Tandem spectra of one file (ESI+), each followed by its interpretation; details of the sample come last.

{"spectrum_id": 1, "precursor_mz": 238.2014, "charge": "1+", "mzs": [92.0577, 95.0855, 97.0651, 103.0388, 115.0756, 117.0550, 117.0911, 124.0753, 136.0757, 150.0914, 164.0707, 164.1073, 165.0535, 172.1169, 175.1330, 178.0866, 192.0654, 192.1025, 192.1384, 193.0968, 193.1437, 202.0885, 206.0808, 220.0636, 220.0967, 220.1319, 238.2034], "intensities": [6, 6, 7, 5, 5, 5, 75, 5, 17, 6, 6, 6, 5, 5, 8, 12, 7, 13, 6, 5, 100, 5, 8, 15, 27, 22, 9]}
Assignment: Best ion formula, uncertain: C11H28NO4+. Elutes at 3.4 min.
Assigned peaks: 95.0855: C7H11+; 97.0651: C6H9O+; 103.0388: C4H7O3+; 115.0756: C6H11O2+; 117.0550: C5H9O3+; 117.0911: C6H13O2+; 175.1330: C9H19O3+ (C2H9NO lost); 193.1437: C9H21O4+ (C2H7N lost); 238.2034: C11H28NO4+ (precursor)

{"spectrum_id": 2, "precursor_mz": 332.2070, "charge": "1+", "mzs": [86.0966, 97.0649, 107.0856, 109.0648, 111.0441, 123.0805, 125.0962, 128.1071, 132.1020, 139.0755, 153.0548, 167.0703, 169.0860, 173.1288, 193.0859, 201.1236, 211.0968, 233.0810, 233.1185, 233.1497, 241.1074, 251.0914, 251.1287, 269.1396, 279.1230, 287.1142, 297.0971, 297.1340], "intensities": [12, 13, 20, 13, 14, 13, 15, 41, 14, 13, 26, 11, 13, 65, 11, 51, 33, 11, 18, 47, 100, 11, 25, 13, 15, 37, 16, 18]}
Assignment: Best ion formula, uncertain: C16H30NO6+. Another ion of the same compound would help confirm this. Some main peaks are unassigned, so the spectrum may be mixed. Elutes at 3.4 min.

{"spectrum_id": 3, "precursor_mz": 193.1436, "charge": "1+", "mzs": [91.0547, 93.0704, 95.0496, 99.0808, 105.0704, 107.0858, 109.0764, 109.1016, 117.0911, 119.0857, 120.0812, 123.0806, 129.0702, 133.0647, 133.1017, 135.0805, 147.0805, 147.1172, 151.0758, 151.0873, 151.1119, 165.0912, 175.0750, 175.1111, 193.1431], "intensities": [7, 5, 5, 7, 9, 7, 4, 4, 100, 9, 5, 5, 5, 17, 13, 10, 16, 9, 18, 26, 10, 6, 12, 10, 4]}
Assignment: Ion C9H21O4+, likely [M+H]+ of C9H20O4; structure open. Elutes at 3.4 min.

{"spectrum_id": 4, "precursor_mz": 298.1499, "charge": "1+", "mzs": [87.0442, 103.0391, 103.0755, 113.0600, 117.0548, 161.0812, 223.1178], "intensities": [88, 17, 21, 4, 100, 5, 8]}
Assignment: [M+NH4]+ of C11H20O8; best candidate, uncertain: COC(=O)COCCOCCOCCOCC(=O)O. Elutes at 3.4 min.
Assigned peaks: 87.0442: C4H7O2+; 103.0391: C4H7O3+; 103.0755: C5H11O2+; 113.0600: C6H9O2+; 117.0548: C5H9O3+; 161.0812: C7H13O4+; 223.1178: C9H19O6+ (C2H5NO2 lost)
Structure candidates for C11H20O8 [M+NH4]+, most likely first: 0.55 COC(=O)COCCOCCOCCOCC(=O)O; 0.45 other

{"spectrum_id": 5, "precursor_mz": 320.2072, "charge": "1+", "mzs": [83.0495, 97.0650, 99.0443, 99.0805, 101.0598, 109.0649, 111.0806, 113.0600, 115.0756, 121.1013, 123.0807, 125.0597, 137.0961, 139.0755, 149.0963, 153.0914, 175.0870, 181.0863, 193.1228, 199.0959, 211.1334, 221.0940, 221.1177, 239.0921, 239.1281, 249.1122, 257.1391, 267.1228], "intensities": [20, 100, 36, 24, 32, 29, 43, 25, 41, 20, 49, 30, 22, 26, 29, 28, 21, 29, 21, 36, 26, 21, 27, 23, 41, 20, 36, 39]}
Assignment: Best ion formula, uncertain: C15H30NO6+. Elutes at 3.5 min.
Assigned peaks: 83.0495: C5H7O+; 97.0650: C6H9O+; 99.0443: C5H7O2+; 99.0805: C6H11O+; 101.0598: C5H9O2+; 109.0649: C7H9O+; 111.0806: C7H11O+; 113.0600: C6H9O2+; 115.0756: C6H11O2+; 125.0597: C7H9O2+; 139.0755: C8H11O2+; 149.0963: C10H13O+; 153.0914: C9H13O2+; 193.1228: C12H17O2+; 211.1334: C12H19O3+; 221.1177: C13H17O3+ (C2H13NO3 lost); 239.1281: C13H19O4+ (C2H11NO2 lost); 257.1391: C13H21O5+ (C2H9NO lost)

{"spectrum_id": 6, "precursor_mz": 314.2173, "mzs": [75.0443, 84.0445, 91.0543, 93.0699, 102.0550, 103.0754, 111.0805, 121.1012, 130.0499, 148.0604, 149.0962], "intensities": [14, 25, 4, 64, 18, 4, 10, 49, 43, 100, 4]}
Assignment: Best ion formula, uncertain: C13H32NO7+. Elutes at 3.6 min.
Assigned peaks: 75.0443: C3H7O2+; 84.0445: C4H6NO+; 91.0543: C7H7+; 93.0699: C7H9+; 102.0550: C4H8NO2+; 103.0754: C5H11O2+; 111.0805: C7H11O+; 130.0499: C5H8NO3+; 148.0604: C5H10NO4+; 149.0962: C10H13O+

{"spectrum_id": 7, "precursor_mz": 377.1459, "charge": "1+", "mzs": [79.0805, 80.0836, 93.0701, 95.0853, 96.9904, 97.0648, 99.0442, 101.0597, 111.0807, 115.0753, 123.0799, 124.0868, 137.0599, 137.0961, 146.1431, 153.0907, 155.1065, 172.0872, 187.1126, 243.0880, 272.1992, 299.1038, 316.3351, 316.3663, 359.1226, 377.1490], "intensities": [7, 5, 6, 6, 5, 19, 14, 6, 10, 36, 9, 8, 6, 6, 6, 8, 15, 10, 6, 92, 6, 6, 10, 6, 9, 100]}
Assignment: Low-mass fragments fit 172.0872 C10H10N3+, 155.1065 C9H15O2+, 137.0599 C8H9O2+, 124.0868 C6H10N3+, 115.0753 C6H11O2+, 111.0807 C7H11O+, 101.0597 C5H9O2+, 99.0442 C5H7O2+, 97.0648 C6H9O+, 95.0853 C7H11+, 93.0701 C7H9+. Formula candidates: C17H21N4O6+ (68% of fragment height). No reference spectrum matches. Elutes at 3.6 min.

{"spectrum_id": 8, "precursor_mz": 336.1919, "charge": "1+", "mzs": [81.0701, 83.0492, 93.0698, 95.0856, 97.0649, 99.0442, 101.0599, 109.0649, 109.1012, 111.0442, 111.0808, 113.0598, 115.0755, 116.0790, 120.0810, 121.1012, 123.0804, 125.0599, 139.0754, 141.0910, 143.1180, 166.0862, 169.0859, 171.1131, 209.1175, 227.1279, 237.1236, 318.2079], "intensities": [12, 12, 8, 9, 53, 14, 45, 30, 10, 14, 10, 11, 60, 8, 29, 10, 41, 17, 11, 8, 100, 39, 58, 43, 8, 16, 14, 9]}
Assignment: Best ion formula, uncertain: C17H26N3O4+. Elutes at 3.7 min.
Assigned peaks: 81.0701: C6H9+; 83.0492: C5H7O+; 93.0698: C7H9+; 95.0856: C7H11+; 97.0649: C6H9O+; 99.0442: C5H7O2+; 101.0599: C5H9O2+; 109.0649: C7H9O+; 109.1012: C8H13+; 111.0442: C6H7O2+; 111.0808: C7H11O+; 113.0598: C6H9O2+; 115.0755: C6H11O2+; 120.0810: C8H10N+; 125.0599: C7H9O2+; 139.0754: C8H11O2+; 141.0910: C8H13O2+; 143.1180: C7H15N2O+; 166.0862: C9H12NO2+; 169.0859: C9H13O3+; 171.1131: C8H15N2O2+; 209.1175: C12H17O3+; 227.1279: C12H19O4+; 237.1236: C12H17N2O3+ (C5H9NO lost)
Structure candidates for C17H25N3O4 [M+H]+, most likely first: 0.29 Gly-Leu-Phe, CC(C)CC(NC(=O)CN)C(=O)NC(Cc1ccccc1)C(=O)O; 0.71 other

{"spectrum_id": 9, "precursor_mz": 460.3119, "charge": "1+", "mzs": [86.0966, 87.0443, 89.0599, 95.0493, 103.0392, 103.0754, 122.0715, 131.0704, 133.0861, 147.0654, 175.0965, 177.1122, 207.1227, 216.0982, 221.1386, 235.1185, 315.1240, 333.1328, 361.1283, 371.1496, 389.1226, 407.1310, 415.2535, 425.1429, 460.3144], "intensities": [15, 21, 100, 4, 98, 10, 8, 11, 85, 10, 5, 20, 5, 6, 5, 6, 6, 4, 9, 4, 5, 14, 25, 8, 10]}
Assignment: Ion C20H46NO10+, likely [M+NH4]+ of C20H42O10; structure open. Elutes at 3.7 min.
Assigned peaks: 87.0443: C4H7O2+; 89.0599: C4H9O2+; 95.0493: C6H7O+; 103.0392: C4H7O3+; 103.0754: C5H11O2+; 131.0704: C6H11O3+; 147.0654: C6H11O4+; 175.0965: C8H15O4+; 177.1122: C8H17O4+; 207.1227: C9H19O5+; 221.1386: C10H21O5+; 235.1185: C10H19O6+; 415.2535: C18H39O10+ (C2H7N lost); 460.3144: C20H46NO10+ (precursor)

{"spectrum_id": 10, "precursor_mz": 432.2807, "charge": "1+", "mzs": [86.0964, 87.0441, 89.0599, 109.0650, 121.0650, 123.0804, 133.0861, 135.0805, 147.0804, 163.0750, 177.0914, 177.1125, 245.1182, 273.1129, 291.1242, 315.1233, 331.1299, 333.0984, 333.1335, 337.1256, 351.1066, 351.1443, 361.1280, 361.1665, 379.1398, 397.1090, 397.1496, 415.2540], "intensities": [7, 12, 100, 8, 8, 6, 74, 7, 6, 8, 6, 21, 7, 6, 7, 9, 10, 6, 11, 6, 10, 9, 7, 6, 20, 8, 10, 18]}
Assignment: [M+NH4]+ of C18H38O10; probably Nonaethylene glycol, OCCOCCOCCOCCOCCOCCOCCOCCOCCO or a near isomer. Elutes at 3.8 min.
Assigned peaks: 87.0441: C4H7O2+; 89.0599: C4H9O2+; 109.0650: C7H9O+; 121.0650: C8H9O+; 135.0805: C9H11O+; 147.0804: C10H11O+; 163.0750: C10H11O2+; 177.0914: C11H13O2+; 177.1125: C8H17O4+; 415.2540: C18H39O10+ (NH3 lost)
Structure candidates for C18H38O10 [M+NH4]+, most likely first: 0.44 Nonaethylene glycol, OCCOCCOCCOCCOCCOCCOCCOCCOCCO; 0.56 other

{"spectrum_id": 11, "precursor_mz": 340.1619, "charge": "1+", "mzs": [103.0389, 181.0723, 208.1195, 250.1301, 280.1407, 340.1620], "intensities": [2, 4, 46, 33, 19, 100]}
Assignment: Mass differences fit C2H4O2 to 280.1407, C5H8O4 to 208.1195. Low-mass fragments fit 103.0389 C4H7O3+. No confident formula. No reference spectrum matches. Elutes at 3.8 min.

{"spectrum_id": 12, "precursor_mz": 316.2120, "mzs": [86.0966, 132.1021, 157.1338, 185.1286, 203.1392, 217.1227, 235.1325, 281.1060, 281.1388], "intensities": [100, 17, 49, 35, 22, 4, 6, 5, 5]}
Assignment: Best ion formula, uncertain: C16H30NO5+. The call may need more than this one scan. Elutes at 3.9 min.
Assigned peaks: 86.0966: C5H12N+; 132.1021: C6H14NO2+; 217.1227: C14H17O2+ (C2H13NO3 lost); 235.1325: C14H19O3+ (C2H11NO2 lost)
Structure candidates for C16H29NO5 [M+H]+, most likely first: 0.36 COC(=O)CCC(=O)OCCN1C(C)(C)CC(O)CC1(C)C; 0.04 C=C(CC(=O)OC)OOCCN1C(C)(C)CC(O)CC1(C)C; 0.60 other

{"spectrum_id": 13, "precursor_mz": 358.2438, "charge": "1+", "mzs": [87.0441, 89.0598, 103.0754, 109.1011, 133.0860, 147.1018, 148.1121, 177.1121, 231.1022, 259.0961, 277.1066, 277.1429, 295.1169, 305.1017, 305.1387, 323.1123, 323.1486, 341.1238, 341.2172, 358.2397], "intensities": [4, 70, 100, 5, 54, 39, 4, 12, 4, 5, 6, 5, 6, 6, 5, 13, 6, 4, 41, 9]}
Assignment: [M+NH4]+ of C15H32O8; a weak lead is COCCOCCOCCOCCOCCOCCOCCO or something close to it. Elutes at 3.9 min.
Assigned peaks: 87.0441: C4H7O2+; 89.0598: C4H9O2+; 103.0754: C5H11O2+; 109.1011: C8H13+; 147.1018: C7H15O3+; 177.1121: C8H17O4+; 341.2172: C15H33O8+ (NH3 lost); 358.2397: C15H36NO8+ (precursor)
Structure candidates for C15H32O8 [M+NH4]+, most likely first: 0.40 COCCOCCOCCOCCOCCOCCOCCO; 0.60 other

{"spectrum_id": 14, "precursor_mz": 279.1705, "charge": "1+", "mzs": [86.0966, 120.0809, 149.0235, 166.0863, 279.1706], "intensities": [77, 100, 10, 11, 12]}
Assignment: [M+H]+ of C15H22N2O3; a weak lead is H-Leu-Phe-OH, CC(C)CC(N)C(=O)NC(Cc1ccccc1)C(=O)O or something close to it. Elutes at 3.9 min.
Assigned peaks: 86.0966: C5H12N+; 120.0809: C8H10N+; 149.0235: C8H5O3+; 166.0863: C9H12NO2+; 279.1706: C15H23N2O3+ (precursor)
Structure candidates for C15H22N2O3 [M+H]+, most likely first: 0.52 H-Leu-Phe-OH, CC(C)CC(N)C(=O)NC(Cc1ccccc1)C(=O)O; 0.06 H-Ile-Phe, CCC(C)C(N)C(=O)NC(Cc1ccccc1)C(=O)O; 0.42 other

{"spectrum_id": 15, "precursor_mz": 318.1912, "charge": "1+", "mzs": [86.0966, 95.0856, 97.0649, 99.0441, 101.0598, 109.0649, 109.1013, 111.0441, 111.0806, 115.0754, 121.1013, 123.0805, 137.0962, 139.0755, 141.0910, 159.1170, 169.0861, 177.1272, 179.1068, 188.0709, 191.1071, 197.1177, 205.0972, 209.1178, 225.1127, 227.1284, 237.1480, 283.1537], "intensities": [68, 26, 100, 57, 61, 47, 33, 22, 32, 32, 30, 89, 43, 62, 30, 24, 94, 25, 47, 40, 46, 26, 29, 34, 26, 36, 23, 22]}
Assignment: Best ion formula, uncertain: C15H28NO6+. This scan alone may not settle the call. Elutes at 3.9 min.
Assigned peaks: 95.0856: C7H11+; 97.0649: C6H9O+; 99.0441: C5H7O2+; 101.0598: C5H9O2+; 109.0649: C7H9O+; 109.1013: C8H13+; 111.0441: C6H7O2+; 111.0806: C7H11O+; 115.0754: C6H11O2+; 139.0755: C8H11O2+; 141.0910: C8H13O2+; 169.0861: C9H13O3+; 177.1272: C12H17O+; 191.1071: C12H15O2+; 197.1177: C11H17O3+; 209.1178: C12H17O3+; 225.1127: C12H17O4+ (C3H11NO2 lost); 227.1284: C12H19O4+ (C3H9NO2 lost); 237.1480: C14H21O3+ (CH7NO3 lost); 283.1537: C15H23O5+ (H2O + NH3 lost)

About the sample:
Source: Pseudo-nitzschia cuspidata
MS platform: Q Exactive
Study design: Cultures of the diatom Pseudo-nitzschia cuspidata treated with jasmonic acid were analysed by LC-MS on a Q Exactive, alongside domoic acid and related standards, blanks and QC runs.
Treatment: jasmonic acid
Method: Q Exactive
Data set: 220420 PcuspJA EnvMetabOrbi
